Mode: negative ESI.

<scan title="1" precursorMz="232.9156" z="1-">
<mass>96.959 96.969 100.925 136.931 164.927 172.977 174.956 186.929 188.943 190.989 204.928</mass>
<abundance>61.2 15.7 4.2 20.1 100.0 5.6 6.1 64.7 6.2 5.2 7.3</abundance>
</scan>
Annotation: Likely inorganic or metal-containing ion. (p = 0.80) The spectrum may be mixed. RT = 1303 s CE 25.

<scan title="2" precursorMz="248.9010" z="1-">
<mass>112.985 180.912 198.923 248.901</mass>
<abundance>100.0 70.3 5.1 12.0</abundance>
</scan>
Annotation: Likely inorganic or metal-containing ion. (p = 0.80) The spectrum may be mixed. RT = 1308 s CE 25.

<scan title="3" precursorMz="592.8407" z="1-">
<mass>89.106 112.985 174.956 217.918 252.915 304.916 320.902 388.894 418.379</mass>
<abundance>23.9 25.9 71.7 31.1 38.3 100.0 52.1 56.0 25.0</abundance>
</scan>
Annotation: Likely inorganic or metal-containing ion. (p = 0.80). RT = 1314 s CE 25.

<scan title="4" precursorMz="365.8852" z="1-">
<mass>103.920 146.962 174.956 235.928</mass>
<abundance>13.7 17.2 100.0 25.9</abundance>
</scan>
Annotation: Likely inorganic or metal-containing ion. (p = 0.80). RT = 1317 s CE 25.

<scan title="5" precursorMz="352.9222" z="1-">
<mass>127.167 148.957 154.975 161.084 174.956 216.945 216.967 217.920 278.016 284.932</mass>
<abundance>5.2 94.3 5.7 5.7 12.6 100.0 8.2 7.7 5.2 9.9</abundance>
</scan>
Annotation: Likely inorganic or metal-containing ion. (p = 0.80). RT = 1319 s CE 25.

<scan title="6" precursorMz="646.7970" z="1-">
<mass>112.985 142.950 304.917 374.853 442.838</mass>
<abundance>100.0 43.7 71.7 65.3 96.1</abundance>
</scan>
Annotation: Likely inorganic or metal-containing ion. (p = 0.65). RT = 1320 s CE 25.

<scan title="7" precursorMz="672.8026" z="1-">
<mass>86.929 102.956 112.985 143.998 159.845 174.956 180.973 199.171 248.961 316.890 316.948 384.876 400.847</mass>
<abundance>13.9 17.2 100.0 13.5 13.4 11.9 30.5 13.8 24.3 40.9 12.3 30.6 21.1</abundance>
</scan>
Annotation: Likely inorganic or metal-containing ion. (p = 0.65). RT = 1303 s CE 25.

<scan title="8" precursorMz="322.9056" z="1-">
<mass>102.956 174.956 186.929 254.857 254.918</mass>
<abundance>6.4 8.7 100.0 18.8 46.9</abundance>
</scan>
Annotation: Likely inorganic or metal-containing ion. (p = 0.80). RT = 1307 s CE 25.

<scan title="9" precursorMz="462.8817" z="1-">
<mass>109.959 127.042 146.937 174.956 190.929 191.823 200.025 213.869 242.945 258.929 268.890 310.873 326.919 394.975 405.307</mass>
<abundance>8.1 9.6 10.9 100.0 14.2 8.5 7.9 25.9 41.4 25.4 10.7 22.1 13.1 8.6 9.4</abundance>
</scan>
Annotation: Likely inorganic or metal-containing ion. (p = 0.80). RT = 1309 s CE 25.

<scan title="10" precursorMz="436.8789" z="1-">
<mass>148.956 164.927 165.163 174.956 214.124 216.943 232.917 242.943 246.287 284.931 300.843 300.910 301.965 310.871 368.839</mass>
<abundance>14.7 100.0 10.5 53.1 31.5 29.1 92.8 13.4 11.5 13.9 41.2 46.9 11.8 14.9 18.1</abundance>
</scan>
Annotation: Likely inorganic or metal-containing ion. (p = 0.80). RT = 1305 s CE 25.

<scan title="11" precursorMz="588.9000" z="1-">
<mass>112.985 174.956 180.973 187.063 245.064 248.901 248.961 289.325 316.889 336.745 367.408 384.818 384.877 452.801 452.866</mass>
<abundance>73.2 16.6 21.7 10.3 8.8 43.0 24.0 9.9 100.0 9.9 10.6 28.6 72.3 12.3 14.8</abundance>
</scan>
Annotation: Likely inorganic or metal-containing ion. (p = 0.80) The spectrum may be mixed. RT = 1317 s CE 25.

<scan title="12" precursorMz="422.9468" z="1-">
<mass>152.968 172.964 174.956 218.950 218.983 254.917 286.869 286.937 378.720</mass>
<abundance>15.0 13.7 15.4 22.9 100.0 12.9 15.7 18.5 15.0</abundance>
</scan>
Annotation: Likely inorganic or metal-containing ion. (p = 0.80). RT = 1305 s CE 25.

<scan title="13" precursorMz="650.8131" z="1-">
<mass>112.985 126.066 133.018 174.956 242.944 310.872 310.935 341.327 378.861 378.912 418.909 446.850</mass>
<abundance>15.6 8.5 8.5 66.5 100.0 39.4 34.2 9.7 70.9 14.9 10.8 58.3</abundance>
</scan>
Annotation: Likely inorganic or metal-containing ion. (p = 0.80) The spectrum may be mixed. RT = 1310 s CE 25.

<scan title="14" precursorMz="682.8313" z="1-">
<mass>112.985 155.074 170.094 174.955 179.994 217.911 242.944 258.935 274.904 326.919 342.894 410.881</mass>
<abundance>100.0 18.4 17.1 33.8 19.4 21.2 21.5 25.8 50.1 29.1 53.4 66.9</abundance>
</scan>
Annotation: Likely inorganic or metal-containing ion. (p = 0.80). RT = 1298 s CE 25.

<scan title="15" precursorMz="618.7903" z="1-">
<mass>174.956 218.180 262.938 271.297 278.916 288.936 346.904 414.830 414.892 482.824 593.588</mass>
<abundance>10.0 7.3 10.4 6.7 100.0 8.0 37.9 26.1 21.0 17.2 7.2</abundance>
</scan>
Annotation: Likely inorganic or metal-containing ion. (p = 0.80) The spectrum may be mixed. RT = 1320 s CE 25.

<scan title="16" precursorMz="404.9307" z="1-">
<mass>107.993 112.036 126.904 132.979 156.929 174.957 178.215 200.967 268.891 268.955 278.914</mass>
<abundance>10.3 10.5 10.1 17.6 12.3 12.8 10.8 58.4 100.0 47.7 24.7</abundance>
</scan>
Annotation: Likely inorganic or metal-containing ion. (p = 0.80). RT = 1317 s CE 25.

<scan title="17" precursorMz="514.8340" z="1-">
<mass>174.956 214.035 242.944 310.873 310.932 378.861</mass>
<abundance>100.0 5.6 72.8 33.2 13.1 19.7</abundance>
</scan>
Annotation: Likely inorganic or metal-containing ion. (p = 0.80) The spectrum may be mixed. RT = 1305 s CE 25.

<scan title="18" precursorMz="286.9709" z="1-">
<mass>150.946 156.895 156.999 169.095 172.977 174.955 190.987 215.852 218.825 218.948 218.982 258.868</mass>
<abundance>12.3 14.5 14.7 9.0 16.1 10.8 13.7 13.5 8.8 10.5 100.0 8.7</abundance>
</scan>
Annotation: Likely inorganic or metal-containing ion. (p = 0.80). RT = 1317 s CE 25.

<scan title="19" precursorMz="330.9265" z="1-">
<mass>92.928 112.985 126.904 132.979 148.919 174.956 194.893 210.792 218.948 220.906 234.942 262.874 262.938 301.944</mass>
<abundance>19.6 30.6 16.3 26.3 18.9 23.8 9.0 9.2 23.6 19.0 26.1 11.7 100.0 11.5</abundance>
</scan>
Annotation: Likely inorganic or metal-containing ion. (p = 0.80). RT = 1310 s CE 25.

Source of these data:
Organism or sample type: Homo sapiens
Instrument: ABI Sciex 6600 TripleTOF
This injection: strain: PLC/PRF/5 (PLC) hepatocellular carcinoma cell line; material: Cultured cells; genotype: wild type; chromatography: HILIC; ACQUITY UPLC BEH Amide (100 x 2.1mm,1.7um)
Dataset: A Mammalian Conserved Circular RNA CircLARP2 Regulates Hepatocellular Carcinoma Metastasis and Lipid Metabolism (Part 1)
